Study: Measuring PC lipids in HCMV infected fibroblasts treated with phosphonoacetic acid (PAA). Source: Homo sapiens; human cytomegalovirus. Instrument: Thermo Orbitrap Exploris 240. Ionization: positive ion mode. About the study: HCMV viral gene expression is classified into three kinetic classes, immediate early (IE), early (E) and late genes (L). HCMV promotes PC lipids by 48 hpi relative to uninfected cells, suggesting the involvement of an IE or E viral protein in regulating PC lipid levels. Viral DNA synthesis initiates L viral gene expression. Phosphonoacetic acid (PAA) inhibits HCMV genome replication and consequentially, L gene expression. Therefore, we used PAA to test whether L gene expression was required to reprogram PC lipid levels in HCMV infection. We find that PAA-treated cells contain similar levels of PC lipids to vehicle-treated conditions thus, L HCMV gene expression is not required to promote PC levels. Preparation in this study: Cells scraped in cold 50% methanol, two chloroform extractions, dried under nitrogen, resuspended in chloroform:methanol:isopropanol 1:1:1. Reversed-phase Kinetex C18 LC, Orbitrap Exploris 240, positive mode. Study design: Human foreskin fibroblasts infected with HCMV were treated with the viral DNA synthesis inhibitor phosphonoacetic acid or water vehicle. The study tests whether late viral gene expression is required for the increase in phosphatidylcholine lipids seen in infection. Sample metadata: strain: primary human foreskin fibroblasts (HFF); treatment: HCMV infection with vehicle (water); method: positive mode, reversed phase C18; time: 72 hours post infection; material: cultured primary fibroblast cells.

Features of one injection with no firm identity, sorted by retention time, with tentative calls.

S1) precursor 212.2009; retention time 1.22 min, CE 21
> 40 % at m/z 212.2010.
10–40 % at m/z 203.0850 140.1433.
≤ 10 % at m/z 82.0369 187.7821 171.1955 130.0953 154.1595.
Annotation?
Ion formula C13H26NO+; adduct and structure open. A better scan would help confirm this.

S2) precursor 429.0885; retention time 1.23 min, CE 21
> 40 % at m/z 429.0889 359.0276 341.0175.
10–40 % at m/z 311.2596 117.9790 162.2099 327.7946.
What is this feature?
Likely siloxane background ion. A better scan would help confirm this. The spectrum may be mixed.

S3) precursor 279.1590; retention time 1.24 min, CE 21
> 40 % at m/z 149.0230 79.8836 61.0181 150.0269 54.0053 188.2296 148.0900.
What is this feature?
Likely formula C16H22O4 ([M+H]+, ion C16H23O4+). Some main peaks are unassigned, so the spectrum may be mixed.

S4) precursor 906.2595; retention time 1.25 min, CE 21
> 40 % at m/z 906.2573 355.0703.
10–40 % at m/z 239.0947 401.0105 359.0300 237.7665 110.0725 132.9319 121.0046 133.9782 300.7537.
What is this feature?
Likely siloxane background ion. A better scan would help confirm this.

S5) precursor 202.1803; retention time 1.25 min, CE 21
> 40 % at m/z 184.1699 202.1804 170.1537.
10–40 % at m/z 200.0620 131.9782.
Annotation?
Likely formula C11H23NO2 ([M+H]+, ion C11H24NO2+).
Chance of each structure for C11H23NO2 [M+H]+: 11-aminoundecanoicacid, NCCCCCCCCCCC(=O)O: 15% | not listed: 85%
Assigned peaks: 202.1804 C11H24NO2+ (precursor) | 184.1699 C11H22NO+ | 170.1537 C10H20NO+

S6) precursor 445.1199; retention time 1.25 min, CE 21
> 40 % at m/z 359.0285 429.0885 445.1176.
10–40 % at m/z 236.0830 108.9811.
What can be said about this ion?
Likely siloxane background ion. A better scan would help confirm this.

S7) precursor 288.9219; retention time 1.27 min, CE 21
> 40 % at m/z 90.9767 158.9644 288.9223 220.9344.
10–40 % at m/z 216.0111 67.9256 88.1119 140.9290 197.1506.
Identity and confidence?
Likely inorganic or metal-containing ion.

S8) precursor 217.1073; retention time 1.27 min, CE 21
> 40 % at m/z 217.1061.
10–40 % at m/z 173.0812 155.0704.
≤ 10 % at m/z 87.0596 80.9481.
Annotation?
Best ion formula, uncertain: C10H17O5+. A better scan would help confirm this.
Assigned peaks: 217.1061 C10H17O5+ (precursor) | 173.0812 C8H13O4+ | 155.0704 C8H11O3+

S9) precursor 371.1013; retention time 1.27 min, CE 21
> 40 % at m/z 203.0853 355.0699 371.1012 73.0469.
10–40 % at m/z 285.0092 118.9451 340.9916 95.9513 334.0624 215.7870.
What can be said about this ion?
Likely siloxane background ion.

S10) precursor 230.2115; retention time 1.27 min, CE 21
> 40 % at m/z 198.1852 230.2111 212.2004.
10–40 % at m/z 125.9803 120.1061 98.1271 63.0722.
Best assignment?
Likely formula C13H27NO2 ([M+H]+, ion C13H28NO2+).
Assigned peaks: 230.2111 C13H28NO2+ (precursor) | 212.2004 C13H26NO+ | 198.1852 C12H24NO+

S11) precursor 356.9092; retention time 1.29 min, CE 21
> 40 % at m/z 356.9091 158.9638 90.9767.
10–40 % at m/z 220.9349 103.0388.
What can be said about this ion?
Likely inorganic or metal-containing ion.

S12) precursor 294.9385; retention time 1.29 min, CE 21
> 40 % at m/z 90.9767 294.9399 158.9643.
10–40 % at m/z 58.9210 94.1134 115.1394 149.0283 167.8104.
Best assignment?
Likely inorganic or metal-containing ion.

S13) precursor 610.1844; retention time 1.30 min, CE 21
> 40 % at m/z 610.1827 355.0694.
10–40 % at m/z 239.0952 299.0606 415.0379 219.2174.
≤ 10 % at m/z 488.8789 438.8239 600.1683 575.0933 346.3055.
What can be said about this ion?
Likely siloxane background ion. A better scan would help confirm this.

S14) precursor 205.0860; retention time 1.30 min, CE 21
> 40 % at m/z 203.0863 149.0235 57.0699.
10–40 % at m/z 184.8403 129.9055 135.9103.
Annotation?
Best ion formula, uncertain: C12H13O3+.

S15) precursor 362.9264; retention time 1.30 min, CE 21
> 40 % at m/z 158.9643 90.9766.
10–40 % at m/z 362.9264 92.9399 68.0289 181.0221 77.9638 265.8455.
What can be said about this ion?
Likely inorganic or metal-containing ion.

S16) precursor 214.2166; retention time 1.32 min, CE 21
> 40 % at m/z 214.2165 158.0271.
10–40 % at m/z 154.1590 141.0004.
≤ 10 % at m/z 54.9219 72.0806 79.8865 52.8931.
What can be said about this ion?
Best ion formula, uncertain: C13H28NO+. The spectrum may be mixed.

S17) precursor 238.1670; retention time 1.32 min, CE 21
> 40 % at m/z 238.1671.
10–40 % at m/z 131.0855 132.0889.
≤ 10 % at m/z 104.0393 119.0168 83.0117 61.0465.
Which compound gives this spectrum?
Ion formula C18H21+; adduct and structure open. What was isolated is the M+1 isotope of that ion.

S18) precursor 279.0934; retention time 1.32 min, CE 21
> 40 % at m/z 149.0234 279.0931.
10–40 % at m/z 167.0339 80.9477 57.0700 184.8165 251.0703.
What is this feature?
Best ion formula, uncertain: C18H16OP+. This spectrum alone may not be enough to confirm it. Some main peaks are unassigned, so the spectrum may be mixed. The spectrum may be mixed.

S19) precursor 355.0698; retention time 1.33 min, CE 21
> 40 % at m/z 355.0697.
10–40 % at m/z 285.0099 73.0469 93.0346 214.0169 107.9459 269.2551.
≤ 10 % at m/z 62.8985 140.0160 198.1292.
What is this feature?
Likely siloxane background ion. A better scan would help confirm this.

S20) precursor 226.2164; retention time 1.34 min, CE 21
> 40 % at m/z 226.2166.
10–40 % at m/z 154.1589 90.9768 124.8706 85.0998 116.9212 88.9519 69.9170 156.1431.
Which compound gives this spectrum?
Best ion formula, uncertain: C14H28NO+. A better scan would help confirm this. The spectrum may be mixed.

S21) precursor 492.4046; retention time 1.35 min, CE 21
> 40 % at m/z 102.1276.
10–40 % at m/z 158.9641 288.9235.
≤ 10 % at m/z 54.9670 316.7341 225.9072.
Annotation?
Best ion formula, uncertain: C30H54NO4+.
Assigned peaks: 102.1276 C6H16N+

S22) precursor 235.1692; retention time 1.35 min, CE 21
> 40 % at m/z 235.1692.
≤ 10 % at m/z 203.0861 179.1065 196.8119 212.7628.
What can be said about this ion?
Best ion formula, uncertain: C15H23O2+.

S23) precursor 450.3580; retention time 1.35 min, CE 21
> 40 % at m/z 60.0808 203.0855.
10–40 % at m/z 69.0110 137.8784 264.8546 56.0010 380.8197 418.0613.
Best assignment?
Best ion formula, uncertain: C27H48NO4+. A better scan would help confirm this.

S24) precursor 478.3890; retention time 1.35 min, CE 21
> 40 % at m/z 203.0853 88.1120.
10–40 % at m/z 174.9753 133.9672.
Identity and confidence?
Best ion formula, uncertain: C29H52NO4+.

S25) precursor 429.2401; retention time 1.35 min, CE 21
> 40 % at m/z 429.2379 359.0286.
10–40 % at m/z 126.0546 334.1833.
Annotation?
Likely siloxane background ion. A better scan would help confirm this.

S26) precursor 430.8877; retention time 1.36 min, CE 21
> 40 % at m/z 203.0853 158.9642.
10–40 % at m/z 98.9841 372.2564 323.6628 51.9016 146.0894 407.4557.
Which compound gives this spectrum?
Likely inorganic or metal-containing ion. A better scan would help confirm this. The spectrum may be mixed.

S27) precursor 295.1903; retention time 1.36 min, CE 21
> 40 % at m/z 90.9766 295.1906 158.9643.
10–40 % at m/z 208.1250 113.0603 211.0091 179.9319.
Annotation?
Best ion formula, uncertain: C17H27O4+. This ion alone may not settle the call. Some main peaks are unassigned, so the spectrum may be mixed. The spectrum may be mixed.

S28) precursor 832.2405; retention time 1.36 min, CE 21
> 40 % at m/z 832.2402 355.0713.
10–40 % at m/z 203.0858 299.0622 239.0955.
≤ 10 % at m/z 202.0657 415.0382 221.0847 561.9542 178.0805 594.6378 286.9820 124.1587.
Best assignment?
Likely siloxane background ion.

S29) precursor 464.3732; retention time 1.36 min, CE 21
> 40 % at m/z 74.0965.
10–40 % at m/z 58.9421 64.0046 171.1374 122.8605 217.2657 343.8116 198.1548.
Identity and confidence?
Best ion formula, uncertain: C28H50NO4+. Some main peaks are unassigned, so the spectrum may be mixed.
